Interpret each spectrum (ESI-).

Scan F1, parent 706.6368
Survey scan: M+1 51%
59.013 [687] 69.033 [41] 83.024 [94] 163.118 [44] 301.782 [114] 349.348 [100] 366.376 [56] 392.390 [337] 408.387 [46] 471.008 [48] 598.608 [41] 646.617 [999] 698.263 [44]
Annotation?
Best ion formula, uncertain: C44H84NO5-. Another ion of the same compound would help confirm this. Retention 495 s. Collision energy 40.

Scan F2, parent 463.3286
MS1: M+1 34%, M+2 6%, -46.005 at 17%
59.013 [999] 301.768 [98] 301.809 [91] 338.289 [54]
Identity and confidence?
Best ion formula, uncertain: C24H47O8-. This scan alone may not settle the call. Retention 495 s. Collision energy 40.

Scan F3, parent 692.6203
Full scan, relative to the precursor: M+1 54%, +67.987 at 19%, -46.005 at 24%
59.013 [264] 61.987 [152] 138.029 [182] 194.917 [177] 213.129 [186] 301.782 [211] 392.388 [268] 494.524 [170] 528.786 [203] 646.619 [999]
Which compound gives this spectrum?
Best ion formula, uncertain: C43H82NO5-. Retention 495 s. Collision energy 40.

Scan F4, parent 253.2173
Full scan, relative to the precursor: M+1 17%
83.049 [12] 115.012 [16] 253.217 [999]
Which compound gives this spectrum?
Best ion formula, uncertain: C16H29O2-. This scan alone may not settle the call. Retention 495 s. Collision energy 40.

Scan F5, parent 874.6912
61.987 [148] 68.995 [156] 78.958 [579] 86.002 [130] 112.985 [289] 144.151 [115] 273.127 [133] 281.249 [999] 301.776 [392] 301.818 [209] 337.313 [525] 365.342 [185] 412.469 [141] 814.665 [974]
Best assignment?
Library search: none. Formula: undetermined. Losses from the precursor: C2H4O2 to 814.665. Retention 496 s. Collision energy 40.

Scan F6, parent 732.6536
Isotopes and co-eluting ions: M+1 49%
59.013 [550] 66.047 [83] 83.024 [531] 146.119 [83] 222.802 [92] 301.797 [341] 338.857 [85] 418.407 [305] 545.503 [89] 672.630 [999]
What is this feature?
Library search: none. Formula: undetermined. Losses from the precursor: C2H4O2 to 672.630. Retention 496 s. Collision energy 40.

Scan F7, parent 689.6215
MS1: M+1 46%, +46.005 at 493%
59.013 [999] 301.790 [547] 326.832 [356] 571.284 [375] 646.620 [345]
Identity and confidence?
Likely inorganic or metal-containing ion. This scan alone may not settle the call. Retention 496 s. Collision energy 40.

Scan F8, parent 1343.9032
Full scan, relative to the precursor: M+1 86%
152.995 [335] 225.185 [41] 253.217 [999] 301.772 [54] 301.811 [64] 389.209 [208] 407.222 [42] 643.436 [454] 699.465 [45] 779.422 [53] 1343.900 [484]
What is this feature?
Ion C73H133O17P2-, likely [M-H]- of C73H134O17P2; structure open. Likely class: Glycerophospholipids. Retention 496 s. Collision energy 40.
Annotated peaks: 152.995 C3H6O5P-; 225.185 C14H25O2-; 253.217 C16H29O2-; 389.209 C19H34O6P-; 407.222 C26H31O4-; 1343.900 precursor

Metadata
Organism or sample type: Homo sapiens
Instrument: Thermo Q Exactive HF hybrid Orbitrap
Study design: Human A549 lung cells were infected with the obligate intracellular bacterium Rickettsia parkeri or mock-infected, and analysed by metabolomics and lipidomics after 4 days. The aim was to find host metabolic pathways depleted in infected cells that match pathways predicted to be lost in Rickettsiaceae.
Time: 4 days
Strain: A549
Material: A549 cells
Treatment: mock infection (DMEM only)
Project: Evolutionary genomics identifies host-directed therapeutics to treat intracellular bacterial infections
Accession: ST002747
